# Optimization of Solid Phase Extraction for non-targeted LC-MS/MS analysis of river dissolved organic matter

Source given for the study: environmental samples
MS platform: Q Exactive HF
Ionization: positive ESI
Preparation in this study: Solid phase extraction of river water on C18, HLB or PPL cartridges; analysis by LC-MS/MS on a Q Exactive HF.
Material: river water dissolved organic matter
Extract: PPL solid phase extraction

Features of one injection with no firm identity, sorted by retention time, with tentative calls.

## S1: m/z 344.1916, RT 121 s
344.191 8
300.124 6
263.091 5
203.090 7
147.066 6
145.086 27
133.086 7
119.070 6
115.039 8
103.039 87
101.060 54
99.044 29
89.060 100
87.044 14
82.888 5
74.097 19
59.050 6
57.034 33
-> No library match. Ranked ion formulas (unconfirmed): C13H30NO9+ (score 0.78, explains 66%). Assuming C13H30NO9+: peaks explained: 147.066 C6H11O4+, 145.086 C7H13O3+, 133.086 C6H13O3+, 119.070 C5H11O3+, 115.039 C5H7O3+, 103.039 C4H7O3+, 101.060 C5H9O2+, 99.044 C5H7O2+, 89.060 C4H9O2+, 87.044 C4H7O2+, 59.050 C3H7O+, 57.034 C3H5O+.

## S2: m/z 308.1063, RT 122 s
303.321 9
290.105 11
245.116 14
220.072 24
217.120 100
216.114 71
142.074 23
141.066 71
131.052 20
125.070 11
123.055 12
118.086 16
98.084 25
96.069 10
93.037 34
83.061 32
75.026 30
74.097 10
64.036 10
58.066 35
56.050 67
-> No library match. No formula scored well. Fragments with one fitting formula: 141.066 C6H9N2O2+, 118.086 C5H12NO2+, 83.061 C4H7N2+, 74.097 C4H12N+.

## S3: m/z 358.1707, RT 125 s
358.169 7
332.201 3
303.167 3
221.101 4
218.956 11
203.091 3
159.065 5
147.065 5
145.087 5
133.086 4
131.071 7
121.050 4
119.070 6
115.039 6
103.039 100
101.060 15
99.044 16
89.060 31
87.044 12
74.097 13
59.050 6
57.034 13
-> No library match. Ranked ion formulas (unconfirmed): C13H28NO10+ (score 0.83, explains 77%). Assuming C13H28NO10+: main product ions: 159.065 C7H11O4+, 147.065 C6H11O4+, 145.087 C7H13O3+, 131.071 C6H11O3+, 121.050 C4H9O4+, 119.070 C5H11O3+, 115.039 C5H7O3+, 103.039 C4H7O3+, 101.060 C5H9O2+, 99.044 C5H7O2+, 89.060 C4H9O2+, 87.044 C4H7O2+, 59.050 C3H7O+, 57.034 C3H5O+.

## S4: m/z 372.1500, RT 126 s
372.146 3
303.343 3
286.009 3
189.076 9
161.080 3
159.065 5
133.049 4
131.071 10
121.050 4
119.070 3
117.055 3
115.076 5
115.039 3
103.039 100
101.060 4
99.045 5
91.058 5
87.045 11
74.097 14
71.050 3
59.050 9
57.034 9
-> C13H26NO11+; most likely C13H22O11 as [M+NH4]+. No structure assigned.
Peak formulas, by exact mass: 372.146 C13H26NO11+ (precursor); 189.076 C8H13O5+ (C5H13NO6 lost); 159.065 C7H11O4+; 131.071 C6H11O3+; 121.050 C4H9O4+; 115.076 C6H11O2+; 103.039 C4H7O3+; 99.045 C5H7O2+; 87.045 C4H7O2+; 59.050 C3H7O+; 57.034 C3H5O+

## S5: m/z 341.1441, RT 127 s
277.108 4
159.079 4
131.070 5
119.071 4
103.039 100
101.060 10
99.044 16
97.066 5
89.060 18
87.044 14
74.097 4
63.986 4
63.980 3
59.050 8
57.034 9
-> Best ion formula, uncertain: C13H25O10+.
Peak formulas, by exact mass: 131.070 C6H11O3+; 103.039 C4H7O3+; 101.060 C5H9O2+; 99.044 C5H7O2+; 97.066 C6H9O+; 89.060 C4H9O2+; 87.044 C4H7O2+; 59.050 C3H7O+; 57.034 C3H5O+

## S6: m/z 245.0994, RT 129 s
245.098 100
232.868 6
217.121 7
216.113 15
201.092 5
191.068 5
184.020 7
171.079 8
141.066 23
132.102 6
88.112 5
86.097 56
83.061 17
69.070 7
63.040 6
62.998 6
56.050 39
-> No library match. No formula scored well. Fragments with one fitting formula: 141.066 C6H9N2O2+, 86.097 C5H12N+, 83.061 C4H7N2+, 69.070 C5H9+. Possible markers: 86.097 (leucine or isoleucine immonium).

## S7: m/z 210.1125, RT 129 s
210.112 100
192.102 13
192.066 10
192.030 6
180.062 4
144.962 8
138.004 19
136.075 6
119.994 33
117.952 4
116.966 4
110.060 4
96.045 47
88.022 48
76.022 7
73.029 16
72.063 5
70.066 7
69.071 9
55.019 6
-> C11H16NO3+; most likely C11H15NO3 as [M+H]+. No structure assigned.

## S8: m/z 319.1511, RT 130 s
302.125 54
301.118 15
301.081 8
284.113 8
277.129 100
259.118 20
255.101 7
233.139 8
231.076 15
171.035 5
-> Best ion formula, uncertain: C14H19N6O3+.
Peak formulas, by exact mass: 302.125 C14H16N5O3+ (NH3 lost); 301.118 C14H15N5O3+•; 277.129 C13H17N4O3+ (CH2N2 lost); 233.139 C12H17N4O+ (C2H2N2O2 lost); 231.076 C12H11N2O3+ (C2H8N4 lost)

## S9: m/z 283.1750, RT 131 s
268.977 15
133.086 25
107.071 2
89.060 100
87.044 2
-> Likely Hexaethylene glycol, OCCOCCOCCOCCOCCOCCO (C12H26O7, [M+H]+). Likely class: Organooxygen compounds.
Peak formulas, by exact mass: 133.086 C6H13O3+ (C6H14O4 lost); 89.060 C4H9O2+ (C8H18O5 lost)
Structure candidates for C12H26O7 [M+H]+, most likely first: Hexaethylene glycol, OCCOCCOCCOCCOCCOCCO: 0.82; not listed: 0.18

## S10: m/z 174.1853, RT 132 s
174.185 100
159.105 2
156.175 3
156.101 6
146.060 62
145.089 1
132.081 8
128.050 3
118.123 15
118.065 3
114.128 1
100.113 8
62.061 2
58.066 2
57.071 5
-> The ion is C10H24NO+.

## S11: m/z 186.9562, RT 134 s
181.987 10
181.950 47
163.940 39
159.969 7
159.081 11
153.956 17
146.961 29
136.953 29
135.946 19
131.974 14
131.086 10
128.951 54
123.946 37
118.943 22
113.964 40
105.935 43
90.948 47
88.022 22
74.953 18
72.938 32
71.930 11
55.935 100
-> Likely inorganic or metal-containing ion.

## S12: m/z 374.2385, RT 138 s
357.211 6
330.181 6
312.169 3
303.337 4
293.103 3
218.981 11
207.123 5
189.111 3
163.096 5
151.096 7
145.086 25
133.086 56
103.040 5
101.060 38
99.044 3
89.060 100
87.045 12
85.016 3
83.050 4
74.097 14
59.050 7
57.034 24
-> Tentatively 1,3-bis[2-[2-(2-hydroxyethoxy)ethoxy]ethoxy]propan-2-ol, OCCOCCOCCOCC(O)COCCOCCOCCO or a related isomer (C15H32O9, [M+NH4]+).
Peak formulas, by exact mass: 163.096 C7H15O4+; 151.096 C6H15O4+; 145.086 C7H13O3+; 133.086 C6H13O3+; 103.040 C4H7O3+; 101.060 C5H9O2+; 89.060 C4H9O2+; 87.045 C4H7O2+; 59.050 C3H7O+; 57.034 C3H5O+
Structure candidates for C15H32O9 [M+NH4]+, most likely first: 1,3-bis[2-[2-(2-hydroxyethoxy)ethoxy]ethoxy]propan-2-ol, OCCOCCOCCOCC(O)COCCOCCOCCO: 0.32; OCCOCCOCC(COCCOCCO)OCCOCCO: 0.07; OCCOCCOCCOCCOCCOCCOCC(O)CO: 0.04; not listed: 0.57

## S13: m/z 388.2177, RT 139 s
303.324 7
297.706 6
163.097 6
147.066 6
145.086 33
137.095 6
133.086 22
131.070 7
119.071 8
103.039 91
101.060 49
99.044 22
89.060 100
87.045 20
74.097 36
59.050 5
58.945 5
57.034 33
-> Likely magnesium adduct ion: MgC17H34NO7+.

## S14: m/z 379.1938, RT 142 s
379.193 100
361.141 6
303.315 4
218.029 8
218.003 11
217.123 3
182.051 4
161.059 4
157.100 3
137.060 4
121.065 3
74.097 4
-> The ion is C15H32NaO9+. Another ion of the same compound would help confirm this.

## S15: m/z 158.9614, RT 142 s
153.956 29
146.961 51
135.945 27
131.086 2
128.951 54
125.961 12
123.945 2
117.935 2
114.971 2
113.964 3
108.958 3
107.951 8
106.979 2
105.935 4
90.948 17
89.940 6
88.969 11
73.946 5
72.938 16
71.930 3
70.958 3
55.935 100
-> Likely inorganic or metal-containing ion.

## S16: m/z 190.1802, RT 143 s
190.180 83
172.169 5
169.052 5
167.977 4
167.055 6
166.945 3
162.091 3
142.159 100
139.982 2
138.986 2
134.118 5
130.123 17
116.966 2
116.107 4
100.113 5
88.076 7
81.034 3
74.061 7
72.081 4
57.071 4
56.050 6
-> C10H24NO2+; most likely C10H23NO2 as [M+H]+. No structure assigned. Likely class: Organonitrogen compounds.
Peak formulas, by exact mass: 190.180 C10H24NO2+ (precursor); 172.169 C10H22NO+ (H2O lost); 142.159 C9H20N+ (CH4O2 lost); 134.118 C6H16NO2+ (C4H8 lost); 130.123 C7H16NO+ (C3H8O lost); 100.113 C6H14N+ (C4H10O2 lost); 88.076 C4H10NO+ (C6H14O lost); 74.061 C3H8NO+ (C7H16O lost); 72.081 C4H10N+ (C6H14O2 lost); 56.050 C3H6N+ (C7H18O2 lost)
Structure candidates for C10H23NO2 [M+H]+, most likely first: N-butyl-N-(2-hydroxyethyl)butan-1-amine oxide, CCCC[N+]([O-])(CCO)CCCC (in silico): 0.08; 2-(dibutylamino)ethane-1,1-diol, CCCCN(CCCC)CC(O)O: 0.04; not listed: 0.88

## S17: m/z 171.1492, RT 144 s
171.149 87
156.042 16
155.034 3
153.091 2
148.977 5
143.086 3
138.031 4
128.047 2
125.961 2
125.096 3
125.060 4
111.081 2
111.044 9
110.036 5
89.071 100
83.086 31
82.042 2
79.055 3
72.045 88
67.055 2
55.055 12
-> C9H19N2O+; most likely C9H18N2O as [M+H]+. No structure assigned.
Peak formulas, by exact mass: 171.149 C9H19N2O+ (precursor); 89.071 C3H9N2O+ (C6H10 lost); 83.086 C6H11+ (C3H8N2O lost); 72.045 C3H6NO+ (C6H13N lost); 55.055 C4H7+ (C5H12N2O lost)
Structure candidates for C9H18N2O [M+H]+, most likely first: 3-Cyclohexyl-1,1-dimethylurea, CN(C)C(=O)NC1CCCCC1: 0.23; not listed: 0.77

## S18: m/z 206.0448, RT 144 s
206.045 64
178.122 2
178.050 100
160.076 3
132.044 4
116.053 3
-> [M+H]+ of C10H7NO4; best candidate, uncertain: xanthurenic acid, O=C(O)c1cc(O)c2cccc(O)c2n1.
Peak formulas, by exact mass: 206.045 C10H8NO4+ (precursor); 178.050 C9H8NO3+ (CO lost); 132.044 C8H6NO+ (C2H2O3 lost)
Structure candidates for C10H7NO4 [M+H]+, most likely first: xanthurenic acid, O=C(O)c1cc(O)c2cccc(O)c2n1: 0.57; 6-hydroxykynurenic acid, O=C(O)c1cc(=O)c2cc(O)ccc2[nH]1: 0.05; not listed: 0.38

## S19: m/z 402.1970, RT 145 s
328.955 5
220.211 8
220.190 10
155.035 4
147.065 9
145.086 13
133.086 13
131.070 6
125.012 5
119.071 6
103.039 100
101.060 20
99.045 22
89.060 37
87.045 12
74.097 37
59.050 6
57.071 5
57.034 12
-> Best ion formula, uncertain: C15H32NO11+.
Peak formulas, by exact mass: 220.190 C11H26NO3+ (C4H6O8 lost); 155.035 C7H7O4+; 147.065 C6H11O4+; 145.086 C7H13O3+; 133.086 C6H13O3+; 131.070 C6H11O3+; 119.071 C5H11O3+; 103.039 C4H7O3+; 101.060 C5H9O2+; 99.045 C5H7O2+; 89.060 C4H9O2+; 87.045 C4H7O2+; 59.050 C3H7O+; 57.071 C4H9+; 57.034 C3H5O+

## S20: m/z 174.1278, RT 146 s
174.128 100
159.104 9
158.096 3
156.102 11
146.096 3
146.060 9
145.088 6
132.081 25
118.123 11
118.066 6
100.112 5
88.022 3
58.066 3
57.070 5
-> [M+H]+ of C12H15N; best candidate, uncertain: 2,2,4-Trimethyl-1,2-dihydroquinoline, CC1=CC(C)(C)Nc2ccccc21.
Peak formulas, by exact mass: 174.128 C12H16N+ (precursor); 159.104 C11H13N+•; 158.096 C11H12N+ (CH4 lost); 146.096 C10H12N+ (C2H4 lost); 145.088 C10H11N+•; 132.081 C9H10N+ (C3H6 lost); 118.066 C8H8N+ (C4H8 lost); 58.066 C3H8N+ (C9H8 lost); 57.070 C4H9+ (C8H7N lost)
Structure candidates for C12H15N [M+H]+, most likely first: 2,2,4-Trimethyl-1,2-dihydroquinoline, CC1=CC(C)(C)Nc2ccccc21: 0.58; 3-(2-methylpropyl)-1H-indole, CC(C)Cc1c[nH]c2ccccc12: 0.07; 3-butyl-1H-indole, CCCCc1c[nH]c2ccccc12: 0.04; not listed: 0.31

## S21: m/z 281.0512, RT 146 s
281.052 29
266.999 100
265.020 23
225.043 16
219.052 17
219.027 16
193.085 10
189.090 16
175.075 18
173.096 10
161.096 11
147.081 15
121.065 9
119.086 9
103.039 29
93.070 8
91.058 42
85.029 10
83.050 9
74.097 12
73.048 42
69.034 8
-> Likely siloxane background ion. This scan alone may not settle the call.

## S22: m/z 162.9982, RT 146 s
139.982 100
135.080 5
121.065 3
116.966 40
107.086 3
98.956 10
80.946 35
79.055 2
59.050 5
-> Likely inorganic or metal-containing ion.
